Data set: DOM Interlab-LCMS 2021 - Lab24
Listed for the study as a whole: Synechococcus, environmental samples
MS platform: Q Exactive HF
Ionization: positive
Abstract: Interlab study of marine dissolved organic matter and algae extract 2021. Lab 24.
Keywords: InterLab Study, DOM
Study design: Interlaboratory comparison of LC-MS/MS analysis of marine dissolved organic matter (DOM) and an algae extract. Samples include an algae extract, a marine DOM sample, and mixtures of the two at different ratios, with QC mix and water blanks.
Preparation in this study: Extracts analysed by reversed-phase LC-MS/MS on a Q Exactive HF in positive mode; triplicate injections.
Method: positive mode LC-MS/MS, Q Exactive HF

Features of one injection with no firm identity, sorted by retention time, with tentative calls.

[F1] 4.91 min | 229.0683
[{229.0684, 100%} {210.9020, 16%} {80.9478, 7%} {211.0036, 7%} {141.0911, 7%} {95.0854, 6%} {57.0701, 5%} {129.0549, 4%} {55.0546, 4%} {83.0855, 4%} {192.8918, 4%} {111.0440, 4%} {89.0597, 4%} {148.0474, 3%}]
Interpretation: Tentative composition C8H14NaO6+.
Annotated peaks: 55.0546: C4H7+; 57.0701: C4H9+; 83.0855: C6H11+; 89.0597: C4H9O2+; 111.0440: C6H7O2+; 129.0549: C6H9O3+; 229.0684: precursor

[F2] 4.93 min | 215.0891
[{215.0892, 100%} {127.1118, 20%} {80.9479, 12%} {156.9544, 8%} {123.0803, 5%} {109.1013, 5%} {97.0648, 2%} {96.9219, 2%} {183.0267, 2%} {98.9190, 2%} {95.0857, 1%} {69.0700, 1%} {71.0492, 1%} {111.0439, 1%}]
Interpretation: Tentative composition C8H16NaO5+. This spectrum alone may not be enough to confirm it.
Annotated peaks: 69.0700: C5H9+; 71.0492: C4H7O+; 95.0857: C7H11+; 97.0648: C6H9O+; 111.0439: C6H7O2+; 123.0803: C8H11O+; 215.0892: precursor

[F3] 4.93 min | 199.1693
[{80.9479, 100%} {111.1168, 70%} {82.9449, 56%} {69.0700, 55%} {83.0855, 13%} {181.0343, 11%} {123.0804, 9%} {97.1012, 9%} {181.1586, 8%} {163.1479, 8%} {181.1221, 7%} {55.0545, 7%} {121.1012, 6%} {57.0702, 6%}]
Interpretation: Composition C12H23O2+; not identified further.

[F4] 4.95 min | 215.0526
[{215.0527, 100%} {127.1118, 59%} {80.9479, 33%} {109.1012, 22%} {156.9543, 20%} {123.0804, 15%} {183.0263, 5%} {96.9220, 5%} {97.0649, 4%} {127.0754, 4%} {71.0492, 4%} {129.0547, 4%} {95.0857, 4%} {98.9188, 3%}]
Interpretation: Tentative composition C7H12NaO6+.

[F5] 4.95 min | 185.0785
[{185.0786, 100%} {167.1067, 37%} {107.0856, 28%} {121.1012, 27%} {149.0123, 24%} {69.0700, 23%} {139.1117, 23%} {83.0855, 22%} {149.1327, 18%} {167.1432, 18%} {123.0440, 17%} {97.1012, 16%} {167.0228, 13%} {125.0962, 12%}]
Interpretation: Tentative composition C7H14NaO4+.

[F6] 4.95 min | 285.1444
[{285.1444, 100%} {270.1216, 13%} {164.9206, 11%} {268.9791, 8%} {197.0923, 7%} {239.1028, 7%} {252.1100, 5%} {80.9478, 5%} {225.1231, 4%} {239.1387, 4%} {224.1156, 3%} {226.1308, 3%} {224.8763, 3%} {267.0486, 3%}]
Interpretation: [M+H]+ of C13H20N2O5; best candidate, uncertain: Palythene, CC=CNC1=C(OC)C(=NCC(=O)O)CC(O)(CO)C1.
Possible structures for C13H20N2O5 [M+H]+ (probability): 56% Palythene, CC=CNC1=C(OC)C(=NCC(=O)O)CC(O)(CO)C1; 44% other
Annotated peaks: 197.0923: C9H13N2O3+; 224.1156: C11H16N2O3+•; 225.1231: C11H17N2O3+; 226.1308: C11H18N2O3+•; 239.1028: C11H15N2O4+; 239.1387: C12H19N2O3+; 252.1100: C12H16N2O4+•; 270.1216: C12H18N2O5+•; 285.1444: precursor

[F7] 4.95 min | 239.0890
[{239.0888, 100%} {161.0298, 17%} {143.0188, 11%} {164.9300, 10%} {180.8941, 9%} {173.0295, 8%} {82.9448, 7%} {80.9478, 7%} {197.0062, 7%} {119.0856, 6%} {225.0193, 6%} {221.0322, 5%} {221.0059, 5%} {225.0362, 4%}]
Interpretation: Tentative composition C10H16NaO5+. Another ion of the same compound would help confirm this.

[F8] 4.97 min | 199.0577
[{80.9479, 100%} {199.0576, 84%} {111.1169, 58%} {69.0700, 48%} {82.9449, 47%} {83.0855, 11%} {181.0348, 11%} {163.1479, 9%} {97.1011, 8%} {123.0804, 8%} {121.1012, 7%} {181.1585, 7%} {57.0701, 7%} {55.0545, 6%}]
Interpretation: Tentative composition C7H12NaO5+. Much of the strong signal is not assigned to this ion.

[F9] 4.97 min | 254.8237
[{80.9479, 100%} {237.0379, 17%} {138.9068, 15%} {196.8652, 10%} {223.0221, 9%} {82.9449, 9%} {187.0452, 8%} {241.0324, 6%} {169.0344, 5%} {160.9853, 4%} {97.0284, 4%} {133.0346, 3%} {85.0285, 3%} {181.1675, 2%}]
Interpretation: Likely inorganic or metal-containing ion.

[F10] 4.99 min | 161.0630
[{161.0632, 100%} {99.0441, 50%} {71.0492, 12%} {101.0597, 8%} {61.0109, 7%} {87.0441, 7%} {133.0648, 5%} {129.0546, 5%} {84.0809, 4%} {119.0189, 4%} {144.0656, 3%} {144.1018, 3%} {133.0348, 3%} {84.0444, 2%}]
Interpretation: Tentative composition C7H13O2S+. This spectrum alone may not be enough to confirm it.
Annotated peaks: 61.0109: C2H5S+; 71.0492: C4H7O+; 87.0441: C4H7O2+; 99.0441: C5H7O2+; 101.0597: C5H9O2+; 161.0632: precursor

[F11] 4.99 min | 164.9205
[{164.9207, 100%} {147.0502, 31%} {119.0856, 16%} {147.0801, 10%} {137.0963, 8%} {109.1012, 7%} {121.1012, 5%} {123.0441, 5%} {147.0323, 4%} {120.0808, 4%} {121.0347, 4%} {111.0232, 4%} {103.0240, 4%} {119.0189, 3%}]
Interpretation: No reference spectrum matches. No confident formula.

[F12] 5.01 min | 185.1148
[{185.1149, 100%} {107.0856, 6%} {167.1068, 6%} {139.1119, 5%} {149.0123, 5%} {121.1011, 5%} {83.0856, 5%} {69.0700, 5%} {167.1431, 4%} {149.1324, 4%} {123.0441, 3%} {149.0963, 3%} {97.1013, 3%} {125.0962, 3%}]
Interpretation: Tentative composition C8H18NaO3+. A better scan would help confirm this.

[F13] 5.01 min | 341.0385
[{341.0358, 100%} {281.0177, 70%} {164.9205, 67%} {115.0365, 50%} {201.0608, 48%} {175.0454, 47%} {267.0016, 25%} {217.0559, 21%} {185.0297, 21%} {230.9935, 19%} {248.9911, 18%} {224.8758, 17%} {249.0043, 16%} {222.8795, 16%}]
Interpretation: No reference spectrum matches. No confident formula. Mass differences fit C2H4O2 to 281.0177.

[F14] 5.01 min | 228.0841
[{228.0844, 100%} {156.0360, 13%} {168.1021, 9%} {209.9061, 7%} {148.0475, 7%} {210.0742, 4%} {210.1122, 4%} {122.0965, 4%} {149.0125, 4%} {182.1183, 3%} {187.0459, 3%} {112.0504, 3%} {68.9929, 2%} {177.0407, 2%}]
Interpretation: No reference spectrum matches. No confident formula. Mass differences fit H2O to 210.0742. Low-mass fragments fit 112.0504 C4H6N3O+.

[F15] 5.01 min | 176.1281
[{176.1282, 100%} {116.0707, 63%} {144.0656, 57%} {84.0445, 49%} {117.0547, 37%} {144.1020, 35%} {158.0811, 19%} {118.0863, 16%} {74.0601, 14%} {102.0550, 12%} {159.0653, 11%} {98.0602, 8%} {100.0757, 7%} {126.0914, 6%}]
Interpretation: Ion C8H18NO3+, likely [M+H]+ of C8H17NO3; structure open.
Annotated peaks: 74.0601: C3H8NO+; 84.0445: C4H6NO+; 98.0602: C5H8NO+; 100.0757: C5H10NO+; 102.0550: C4H8NO2+; 116.0707: C5H10NO2+; 117.0547: C5H9O3+; 118.0863: C5H12NO2+; 126.0914: C7H12NO+; 144.1020: C7H14NO2+; 176.1282: precursor

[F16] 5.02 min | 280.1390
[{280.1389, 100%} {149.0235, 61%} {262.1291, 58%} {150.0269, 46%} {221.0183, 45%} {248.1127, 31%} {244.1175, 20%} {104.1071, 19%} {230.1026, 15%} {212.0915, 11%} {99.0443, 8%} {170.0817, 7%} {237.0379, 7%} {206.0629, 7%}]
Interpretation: Ion C11H22NO7+, likely [M+H]+ of C11H21NO7; structure open.
Annotated peaks: 99.0443: C5H7O2+; 104.1071: C5H14NO+; 149.0235: C8H5O3+; 170.0817: C8H12NO3+; 212.0915: C10H14NO4+; 230.1026: C10H16NO5+; 244.1175: C11H18NO5+; 248.1127: C10H18NO6+; 262.1291: C11H20NO6+; 280.1389: precursor

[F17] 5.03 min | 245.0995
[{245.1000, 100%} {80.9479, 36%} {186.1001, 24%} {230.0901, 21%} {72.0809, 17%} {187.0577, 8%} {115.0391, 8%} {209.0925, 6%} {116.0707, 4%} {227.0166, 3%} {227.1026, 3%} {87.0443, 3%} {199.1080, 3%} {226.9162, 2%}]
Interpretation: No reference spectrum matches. No confident formula. Low-mass fragments fit 116.0707 C5H10NO2+, 87.0443 C4H7O2+, 72.0809 C4H10N+.

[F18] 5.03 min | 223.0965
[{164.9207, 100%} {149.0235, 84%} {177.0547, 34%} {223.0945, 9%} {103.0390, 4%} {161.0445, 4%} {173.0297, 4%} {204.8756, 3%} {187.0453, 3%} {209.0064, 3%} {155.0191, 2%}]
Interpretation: Composition C12H15O4+; not identified further.
Annotated peaks: 103.0390: C4H7O3+; 149.0235: C8H5O3+; 177.0547: C10H9O3+; 223.0945: precursor

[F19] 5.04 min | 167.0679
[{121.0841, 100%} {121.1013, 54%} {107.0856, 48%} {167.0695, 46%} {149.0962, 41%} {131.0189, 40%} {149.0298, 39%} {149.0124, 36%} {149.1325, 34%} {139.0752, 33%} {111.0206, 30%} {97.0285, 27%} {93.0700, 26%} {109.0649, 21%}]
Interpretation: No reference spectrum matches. No confident formula. Low-mass fragments fit 97.0285 C5H5O2+.

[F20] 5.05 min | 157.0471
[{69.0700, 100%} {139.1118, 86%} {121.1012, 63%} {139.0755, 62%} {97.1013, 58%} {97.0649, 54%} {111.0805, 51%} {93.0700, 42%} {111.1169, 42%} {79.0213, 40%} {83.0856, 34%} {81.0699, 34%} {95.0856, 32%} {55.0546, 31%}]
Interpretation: Tentative composition C5H10NaO4+. Much of the strong signal is not assigned to this ion.

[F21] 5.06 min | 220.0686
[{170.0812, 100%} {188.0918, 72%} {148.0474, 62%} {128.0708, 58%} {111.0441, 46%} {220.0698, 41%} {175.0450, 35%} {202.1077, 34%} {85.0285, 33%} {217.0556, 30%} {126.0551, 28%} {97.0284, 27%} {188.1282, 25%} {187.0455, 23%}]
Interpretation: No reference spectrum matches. No confident formula. Low-mass fragments fit 128.0708 C6H10NO2+, 126.0551 C6H8NO2+, 111.0441 C6H7O2+, 97.0284 C5H5O2+, 85.0285 C4H5O2+.

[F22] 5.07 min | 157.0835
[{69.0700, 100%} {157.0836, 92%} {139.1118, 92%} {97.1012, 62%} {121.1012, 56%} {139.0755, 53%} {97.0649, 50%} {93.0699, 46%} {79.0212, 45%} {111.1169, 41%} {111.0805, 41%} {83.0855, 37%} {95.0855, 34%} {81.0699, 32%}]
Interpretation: Ion C6H14NaO3+, likely [M+Na]+ of C6H14O3; structure open.

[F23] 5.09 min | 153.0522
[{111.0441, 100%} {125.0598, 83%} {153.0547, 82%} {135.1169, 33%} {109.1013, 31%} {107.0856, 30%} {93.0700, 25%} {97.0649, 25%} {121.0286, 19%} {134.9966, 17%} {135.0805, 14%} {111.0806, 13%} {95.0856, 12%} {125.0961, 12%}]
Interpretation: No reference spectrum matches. No confident formula. Low-mass fragments fit 111.0441 C6H7O2+, 97.0649 C6H9O+.

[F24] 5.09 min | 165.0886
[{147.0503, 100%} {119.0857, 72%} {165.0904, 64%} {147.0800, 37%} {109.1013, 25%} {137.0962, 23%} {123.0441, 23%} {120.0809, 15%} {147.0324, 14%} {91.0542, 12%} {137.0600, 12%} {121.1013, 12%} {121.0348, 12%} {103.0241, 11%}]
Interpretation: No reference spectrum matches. No confident formula. Low-mass fragments fit 120.0809 C8H10N+, 109.1013 C8H13+, 91.0542 C7H7+.

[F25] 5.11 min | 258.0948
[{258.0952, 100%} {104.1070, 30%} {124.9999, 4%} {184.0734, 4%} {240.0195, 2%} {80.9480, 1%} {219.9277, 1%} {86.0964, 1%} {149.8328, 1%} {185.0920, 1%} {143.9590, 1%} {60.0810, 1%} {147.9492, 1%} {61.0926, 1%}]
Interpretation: Tentatively Methyl 2-acetamido-2-deoxy-glucopyranoside, COC1OC(CO)C(O)C(O)C1NC(C)=O or a related isomer (C9H17NO6, [M+Na]+). Class: Organooxygen compounds. Another ion of the same compound would help confirm this.
Annotated peaks: 104.1070: C5H14NO+; 184.0734: C9H12O4+•; 258.0952: precursor

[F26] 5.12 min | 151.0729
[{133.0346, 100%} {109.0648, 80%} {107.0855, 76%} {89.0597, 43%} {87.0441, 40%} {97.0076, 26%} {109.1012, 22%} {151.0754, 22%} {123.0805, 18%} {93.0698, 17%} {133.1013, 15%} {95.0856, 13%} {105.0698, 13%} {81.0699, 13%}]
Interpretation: Composition C9H11O2+; not identified further.
Annotated peaks: 81.0699: C6H9+; 87.0441: C4H7O2+; 93.0698: C7H9+; 95.0856: C7H11+; 105.0698: C8H9+; 107.0855: C8H11+; 109.0648: C7H9O+; 123.0805: C8H11O+; 151.0754: precursor

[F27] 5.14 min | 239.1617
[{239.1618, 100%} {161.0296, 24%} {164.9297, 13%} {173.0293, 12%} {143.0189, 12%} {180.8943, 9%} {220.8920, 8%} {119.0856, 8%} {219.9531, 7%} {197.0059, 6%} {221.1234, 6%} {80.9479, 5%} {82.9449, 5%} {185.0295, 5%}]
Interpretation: Tentative composition C12H24NaO3+. Another ion of the same compound would help confirm this.

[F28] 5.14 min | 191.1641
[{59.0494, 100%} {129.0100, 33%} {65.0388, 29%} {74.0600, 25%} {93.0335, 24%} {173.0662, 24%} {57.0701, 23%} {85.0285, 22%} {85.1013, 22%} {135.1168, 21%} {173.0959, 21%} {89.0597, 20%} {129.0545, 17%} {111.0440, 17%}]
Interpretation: Ion C10H23O3+, likely [M+H]+ of C10H22O3; structure open.

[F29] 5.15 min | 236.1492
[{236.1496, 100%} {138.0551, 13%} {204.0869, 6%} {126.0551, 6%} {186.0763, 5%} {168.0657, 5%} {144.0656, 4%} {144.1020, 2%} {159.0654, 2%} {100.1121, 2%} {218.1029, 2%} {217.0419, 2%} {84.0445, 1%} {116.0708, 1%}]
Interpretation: Tentative composition C10H22NO5+. This spectrum alone may not be enough to confirm it.
Possible structures for C10H21NO5 [M]+ (probability): 30% C[N+](C)(C)C(CCOCC(O)CO)C(=O)[O-]; 70% other
Annotated peaks: 84.0445: C4H6NO+; 100.1121: C6H14N+; 116.0708: C5H10NO2+; 126.0551: C6H8NO2+; 138.0551: C7H8NO2+; 144.1020: C7H14NO2+; 159.0654: C7H11O4+; 236.1496: precursor
